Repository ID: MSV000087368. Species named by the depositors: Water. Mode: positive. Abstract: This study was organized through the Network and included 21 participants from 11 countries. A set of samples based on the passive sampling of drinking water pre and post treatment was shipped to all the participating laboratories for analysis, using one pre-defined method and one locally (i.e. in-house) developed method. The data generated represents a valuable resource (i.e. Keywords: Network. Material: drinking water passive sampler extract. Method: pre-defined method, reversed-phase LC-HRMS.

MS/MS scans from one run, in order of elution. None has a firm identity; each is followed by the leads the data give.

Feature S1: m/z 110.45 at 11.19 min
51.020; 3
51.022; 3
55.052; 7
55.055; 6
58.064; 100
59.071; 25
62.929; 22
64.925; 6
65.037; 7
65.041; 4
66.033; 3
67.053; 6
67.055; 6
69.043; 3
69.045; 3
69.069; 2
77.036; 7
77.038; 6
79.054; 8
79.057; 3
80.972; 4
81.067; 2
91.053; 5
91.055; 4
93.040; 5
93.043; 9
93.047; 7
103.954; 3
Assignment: Unassigned.

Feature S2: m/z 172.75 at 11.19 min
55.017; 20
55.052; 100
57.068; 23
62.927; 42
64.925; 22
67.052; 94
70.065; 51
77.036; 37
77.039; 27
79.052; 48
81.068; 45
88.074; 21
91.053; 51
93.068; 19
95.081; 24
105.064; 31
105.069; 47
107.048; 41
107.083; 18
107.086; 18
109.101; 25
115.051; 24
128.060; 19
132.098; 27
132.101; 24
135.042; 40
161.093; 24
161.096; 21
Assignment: Not annotated.

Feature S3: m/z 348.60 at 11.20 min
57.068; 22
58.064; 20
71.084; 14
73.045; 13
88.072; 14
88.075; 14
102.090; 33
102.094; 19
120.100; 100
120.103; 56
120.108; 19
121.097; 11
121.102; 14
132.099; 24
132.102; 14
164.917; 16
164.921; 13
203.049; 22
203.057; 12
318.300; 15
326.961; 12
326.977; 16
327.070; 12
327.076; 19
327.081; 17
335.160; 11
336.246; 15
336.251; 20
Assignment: Low-mass fragments fit 132.102 C6H14NO2+, 121.097 C4H13N2O2+, 88.075 C4H10NO+.

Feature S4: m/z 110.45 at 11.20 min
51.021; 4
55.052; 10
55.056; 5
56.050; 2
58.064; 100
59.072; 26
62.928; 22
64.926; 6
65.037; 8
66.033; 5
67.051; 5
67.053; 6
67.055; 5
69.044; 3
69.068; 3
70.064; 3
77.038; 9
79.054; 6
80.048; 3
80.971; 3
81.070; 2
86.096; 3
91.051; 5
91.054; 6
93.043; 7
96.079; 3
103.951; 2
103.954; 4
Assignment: Unknown.

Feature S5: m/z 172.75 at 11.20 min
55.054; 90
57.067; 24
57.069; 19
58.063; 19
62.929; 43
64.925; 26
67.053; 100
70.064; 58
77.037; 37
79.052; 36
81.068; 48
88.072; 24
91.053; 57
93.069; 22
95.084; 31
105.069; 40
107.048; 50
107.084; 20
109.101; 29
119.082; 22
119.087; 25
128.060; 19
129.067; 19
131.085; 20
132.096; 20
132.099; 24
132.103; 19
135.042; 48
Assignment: Unknown.

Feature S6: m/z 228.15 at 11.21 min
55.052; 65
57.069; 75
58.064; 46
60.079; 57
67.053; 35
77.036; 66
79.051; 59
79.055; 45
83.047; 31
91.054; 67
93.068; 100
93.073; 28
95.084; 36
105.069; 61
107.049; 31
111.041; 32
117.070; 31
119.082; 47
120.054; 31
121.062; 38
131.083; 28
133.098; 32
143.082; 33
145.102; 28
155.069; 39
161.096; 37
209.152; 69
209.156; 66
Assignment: Low-mass fragments fit 117.070 C9H9+, 91.054 C7H7+. Possible markers: 91.054 (benzyl or tropylium).

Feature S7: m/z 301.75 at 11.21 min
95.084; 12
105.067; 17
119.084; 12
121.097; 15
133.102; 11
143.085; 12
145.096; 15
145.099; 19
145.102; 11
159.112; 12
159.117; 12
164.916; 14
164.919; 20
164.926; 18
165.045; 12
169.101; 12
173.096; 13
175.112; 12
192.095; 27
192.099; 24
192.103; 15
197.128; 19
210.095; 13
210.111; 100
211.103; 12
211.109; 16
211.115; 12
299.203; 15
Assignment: Not annotated.

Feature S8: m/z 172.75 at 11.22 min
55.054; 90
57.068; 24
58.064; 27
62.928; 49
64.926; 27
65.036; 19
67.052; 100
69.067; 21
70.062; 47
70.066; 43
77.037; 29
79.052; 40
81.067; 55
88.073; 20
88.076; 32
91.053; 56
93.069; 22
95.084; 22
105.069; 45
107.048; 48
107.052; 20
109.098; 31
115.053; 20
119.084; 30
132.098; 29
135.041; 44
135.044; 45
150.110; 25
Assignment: Unassigned.

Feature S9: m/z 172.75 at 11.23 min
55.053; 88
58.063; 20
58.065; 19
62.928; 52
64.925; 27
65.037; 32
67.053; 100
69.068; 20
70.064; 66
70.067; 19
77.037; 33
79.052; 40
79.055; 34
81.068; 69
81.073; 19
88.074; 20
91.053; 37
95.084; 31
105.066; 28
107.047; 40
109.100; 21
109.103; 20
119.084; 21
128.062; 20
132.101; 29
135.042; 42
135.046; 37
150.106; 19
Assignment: No confident match or formula.

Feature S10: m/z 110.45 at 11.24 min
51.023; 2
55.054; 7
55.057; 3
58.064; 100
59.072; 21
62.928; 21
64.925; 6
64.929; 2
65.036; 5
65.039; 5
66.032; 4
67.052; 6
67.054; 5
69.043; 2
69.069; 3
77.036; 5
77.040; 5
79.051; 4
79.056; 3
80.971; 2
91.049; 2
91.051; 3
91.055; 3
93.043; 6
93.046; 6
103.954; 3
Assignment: No confident match or formula.

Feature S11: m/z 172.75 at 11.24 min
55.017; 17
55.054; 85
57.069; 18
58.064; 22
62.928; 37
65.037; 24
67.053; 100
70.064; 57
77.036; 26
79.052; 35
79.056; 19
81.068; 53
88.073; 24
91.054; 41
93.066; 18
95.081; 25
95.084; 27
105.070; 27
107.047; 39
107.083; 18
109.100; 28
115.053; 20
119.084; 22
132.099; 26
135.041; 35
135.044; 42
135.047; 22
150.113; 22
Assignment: Unknown.

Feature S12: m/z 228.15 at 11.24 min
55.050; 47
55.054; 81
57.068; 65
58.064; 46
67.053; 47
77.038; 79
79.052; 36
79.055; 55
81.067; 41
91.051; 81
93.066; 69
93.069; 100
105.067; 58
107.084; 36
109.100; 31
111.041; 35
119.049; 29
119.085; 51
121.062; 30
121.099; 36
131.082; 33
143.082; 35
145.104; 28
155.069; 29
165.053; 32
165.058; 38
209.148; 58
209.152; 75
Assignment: Low-mass fragments fit 119.085 C9H11+, 77.038 C6H5+.

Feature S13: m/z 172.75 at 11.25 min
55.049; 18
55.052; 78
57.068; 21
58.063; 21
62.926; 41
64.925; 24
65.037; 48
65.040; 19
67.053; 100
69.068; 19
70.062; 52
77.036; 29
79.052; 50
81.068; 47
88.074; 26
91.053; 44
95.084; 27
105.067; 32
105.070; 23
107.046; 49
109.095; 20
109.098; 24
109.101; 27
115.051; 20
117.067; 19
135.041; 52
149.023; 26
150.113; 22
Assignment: No confident match or formula.

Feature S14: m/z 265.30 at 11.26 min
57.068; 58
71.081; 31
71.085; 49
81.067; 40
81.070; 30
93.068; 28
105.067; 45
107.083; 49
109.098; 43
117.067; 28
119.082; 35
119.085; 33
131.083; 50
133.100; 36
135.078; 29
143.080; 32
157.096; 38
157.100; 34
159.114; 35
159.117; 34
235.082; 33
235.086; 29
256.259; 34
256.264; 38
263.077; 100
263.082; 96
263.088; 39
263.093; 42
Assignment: Unknown.

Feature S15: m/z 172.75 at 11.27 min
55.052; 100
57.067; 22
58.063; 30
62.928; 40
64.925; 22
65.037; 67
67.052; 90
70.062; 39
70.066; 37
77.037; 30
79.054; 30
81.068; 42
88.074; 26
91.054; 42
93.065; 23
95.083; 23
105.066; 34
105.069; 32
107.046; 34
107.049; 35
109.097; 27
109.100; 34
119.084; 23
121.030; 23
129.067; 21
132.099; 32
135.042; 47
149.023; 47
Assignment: Unassigned.

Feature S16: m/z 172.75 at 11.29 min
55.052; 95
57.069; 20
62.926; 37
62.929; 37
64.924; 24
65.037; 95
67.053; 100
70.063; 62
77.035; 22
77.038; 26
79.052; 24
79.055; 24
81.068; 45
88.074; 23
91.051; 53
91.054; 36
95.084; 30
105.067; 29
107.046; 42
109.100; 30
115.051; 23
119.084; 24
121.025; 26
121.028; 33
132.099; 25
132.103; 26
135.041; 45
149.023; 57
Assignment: No annotation.

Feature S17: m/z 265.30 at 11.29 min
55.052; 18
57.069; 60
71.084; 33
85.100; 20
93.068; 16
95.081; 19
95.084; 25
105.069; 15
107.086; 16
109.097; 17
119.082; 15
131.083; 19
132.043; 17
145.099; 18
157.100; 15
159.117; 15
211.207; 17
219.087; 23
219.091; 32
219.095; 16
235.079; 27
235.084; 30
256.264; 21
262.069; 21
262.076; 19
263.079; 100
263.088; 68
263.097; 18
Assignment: No annotation.

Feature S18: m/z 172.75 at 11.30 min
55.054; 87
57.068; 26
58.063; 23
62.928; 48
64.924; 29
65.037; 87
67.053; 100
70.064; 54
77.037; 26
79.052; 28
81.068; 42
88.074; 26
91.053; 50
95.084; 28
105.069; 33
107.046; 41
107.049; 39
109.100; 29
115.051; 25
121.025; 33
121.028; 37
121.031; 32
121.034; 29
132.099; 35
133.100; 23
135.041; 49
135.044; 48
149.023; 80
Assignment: Unknown.

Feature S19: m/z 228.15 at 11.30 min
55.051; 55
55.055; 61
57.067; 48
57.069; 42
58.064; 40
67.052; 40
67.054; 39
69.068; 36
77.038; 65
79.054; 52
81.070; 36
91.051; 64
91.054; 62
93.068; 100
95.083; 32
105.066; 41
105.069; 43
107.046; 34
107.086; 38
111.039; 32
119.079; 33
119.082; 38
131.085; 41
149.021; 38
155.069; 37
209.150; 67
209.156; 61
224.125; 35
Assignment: Low-mass fragments fit 107.086 C8H11+, 91.054 C7H7+, 81.070 C6H9+, 77.038 C6H5+, 67.054 C5H7+, 57.069 C4H9+, 55.055 C4H7+. Possible markers: 91.054 (benzyl or tropylium).
